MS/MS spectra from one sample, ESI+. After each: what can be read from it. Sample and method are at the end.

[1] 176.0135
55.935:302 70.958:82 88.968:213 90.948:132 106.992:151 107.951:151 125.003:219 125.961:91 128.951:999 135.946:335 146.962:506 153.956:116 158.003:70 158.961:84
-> Likely inorganic or metal-containing ion. Estimated probability 0.80. Eluted at 8.7 min.

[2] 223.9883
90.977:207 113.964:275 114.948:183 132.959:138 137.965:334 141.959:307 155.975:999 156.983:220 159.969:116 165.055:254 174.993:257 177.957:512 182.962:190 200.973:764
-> Likely inorganic or metal-containing ion. Estimated probability 0.80. Eluted at 9.0 min.

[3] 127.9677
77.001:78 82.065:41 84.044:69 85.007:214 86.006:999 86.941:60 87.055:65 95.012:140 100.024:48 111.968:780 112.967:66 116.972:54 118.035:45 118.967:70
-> No confident formula. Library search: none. Eluted at 8.4 min.

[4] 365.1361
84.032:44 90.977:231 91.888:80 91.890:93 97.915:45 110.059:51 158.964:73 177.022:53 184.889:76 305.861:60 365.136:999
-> Ion formula C20H22NaO5+; adduct and structure open. This ion alone may not settle the call. Eluted at 8.3 min.

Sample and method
Organism: Homo sapiens
MS platform: Q Exactive
Study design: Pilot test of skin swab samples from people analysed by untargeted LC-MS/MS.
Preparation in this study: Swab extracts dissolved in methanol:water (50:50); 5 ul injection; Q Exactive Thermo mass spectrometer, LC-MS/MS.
Material: skin swab
Extract: methanol:water (50:50)
Method: Q Exactive, LC-MS/MS
Project: CMI Loreal pilot swab samples test
